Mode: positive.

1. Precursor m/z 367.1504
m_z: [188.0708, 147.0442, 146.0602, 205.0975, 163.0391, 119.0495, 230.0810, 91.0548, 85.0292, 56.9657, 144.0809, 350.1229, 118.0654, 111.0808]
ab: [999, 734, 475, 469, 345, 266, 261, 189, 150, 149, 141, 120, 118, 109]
annotation: ["C11H10NO2+", "C9H7O2+", "C9H8NO+", "C11H13N2O2+", "C9H7O3+", "C8H7O+", "C13H12NO3+", "C7H7+", "C4H5O2+", null, "C10H10N+", null, "C8H8N+", "C7H11O+"]
Interpretation: C17H23N2O7+; most likely C17H22N2O7 as [M+H]+. No structure assigned. Confidence 0.79. Collision energy 27.5.

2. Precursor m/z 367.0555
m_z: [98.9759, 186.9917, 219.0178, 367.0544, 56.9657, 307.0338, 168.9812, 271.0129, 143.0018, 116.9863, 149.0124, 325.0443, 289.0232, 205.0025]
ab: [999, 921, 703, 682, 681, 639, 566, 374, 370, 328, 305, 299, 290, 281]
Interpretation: Likely calcium adduct ion: CaC11H19O11+. Confidence 0.73. Collision energy 27.5.

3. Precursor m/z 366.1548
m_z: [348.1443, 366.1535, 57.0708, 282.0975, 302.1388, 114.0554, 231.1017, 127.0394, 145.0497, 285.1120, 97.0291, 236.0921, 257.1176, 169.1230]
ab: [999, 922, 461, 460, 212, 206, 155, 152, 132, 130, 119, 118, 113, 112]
annotation: ["C18H22NO6+ (H2O lost)", "C18H24NO7+ (precursor)", "C4H9+", "C13H16NO6+ (C5H8O lost)", "C17H20NO4+ (CH2O2 + H2O lost)", "C5H8NO2+", "C14H15O3+", "C6H7O3+", "C6H9O4+", "C17H17O4+ (CH7NO3 lost)", "C5H5O2+", "C12H14NO4+", "C16H17O3+", "C10H17O2+"]
Interpretation: C18H24NO7+; most likely C18H23NO7 as [M+H]+. No structure assigned. Confidence 0.84. Collision energy 27.5.

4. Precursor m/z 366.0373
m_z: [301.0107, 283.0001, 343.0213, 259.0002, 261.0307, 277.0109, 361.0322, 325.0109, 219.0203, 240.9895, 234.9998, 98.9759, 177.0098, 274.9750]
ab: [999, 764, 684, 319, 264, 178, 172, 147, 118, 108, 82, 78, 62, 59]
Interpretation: Reads as metal adduct ion. Confidence 0.53. Collision energy 27.5.

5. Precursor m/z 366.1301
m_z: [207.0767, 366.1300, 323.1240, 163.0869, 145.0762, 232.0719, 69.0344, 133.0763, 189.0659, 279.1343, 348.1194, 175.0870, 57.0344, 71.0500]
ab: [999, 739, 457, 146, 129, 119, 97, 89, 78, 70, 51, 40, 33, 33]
annotation: ["C10H11N2O3+", "C16H20N3O7+ (precursor)", "C15H19N2O6+ (HNCO lost)", "C9H11N2O+", "C9H9N2+", "C11H10N3O3+", "C4H5O+", "C8H9N2+", "C10H9N2O2+", "C14H19N2O4+ (C2HNO3 lost)", "C16H18N3O6+ (H2O lost)", "C10H11N2O+", null, null]
Interpretation: C16H20N3O7+; most likely C16H19N3O7 as [M+H]+. No structure assigned. Confidence 0.80. Collision energy 27.5.

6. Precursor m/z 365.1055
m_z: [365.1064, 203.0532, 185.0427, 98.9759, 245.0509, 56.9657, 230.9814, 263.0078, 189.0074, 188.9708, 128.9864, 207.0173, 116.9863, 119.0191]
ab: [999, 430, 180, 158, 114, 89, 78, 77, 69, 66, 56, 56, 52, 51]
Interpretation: Ion formula C12H22NaO11+; adduct and structure open. Collision energy 27.5.

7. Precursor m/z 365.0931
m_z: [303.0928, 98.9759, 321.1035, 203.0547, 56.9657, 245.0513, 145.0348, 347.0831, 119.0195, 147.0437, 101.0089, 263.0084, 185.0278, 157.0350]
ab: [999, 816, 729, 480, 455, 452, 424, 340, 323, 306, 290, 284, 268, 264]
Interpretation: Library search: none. No confident formula. Mass differences fit H2O to 347.0831, CO2 to 321.1035. Collision energy 27.5.

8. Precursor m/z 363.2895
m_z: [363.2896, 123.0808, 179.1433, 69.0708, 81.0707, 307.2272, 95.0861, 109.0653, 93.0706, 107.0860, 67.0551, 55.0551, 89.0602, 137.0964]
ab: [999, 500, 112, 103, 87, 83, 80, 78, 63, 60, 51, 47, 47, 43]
annotation: ["C23H39O3+ (precursor)", "C8H11O+", "C12H19O+", "C5H9+", "C6H9+", "C19H31O3+ (C4H8 lost)", "C7H11+", "C7H9O+", "C7H9+", "C8H11+", "C5H7+", "C4H7+", null, "C9H13O+"]
Interpretation: [M+H]+ of C23H38O3; a weak lead is methyl 11-(3,4-dimethyl-5-pentylfuran-2-yl)undec-10-enoate, CCCCCc1oc(C=CCCCCCCCCC(=O)OC)c(C)c1C or something close to it. Confidence 0.54. Collision energy 27.5.
Candidates for C23H38O3 [M+H]+, with the chance of each: methyl 11-(3,4-dimethyl-5-pentylfuran-2-yl)undec-10-enoate, CCCCCc1oc(C=CCCCCCCCCC(=O)OC)c(C)c1C, p=0.54 | none of these, p=0.46

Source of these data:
Source given for the study: Biancaea decapetala
MS platform: Q Exactive
Data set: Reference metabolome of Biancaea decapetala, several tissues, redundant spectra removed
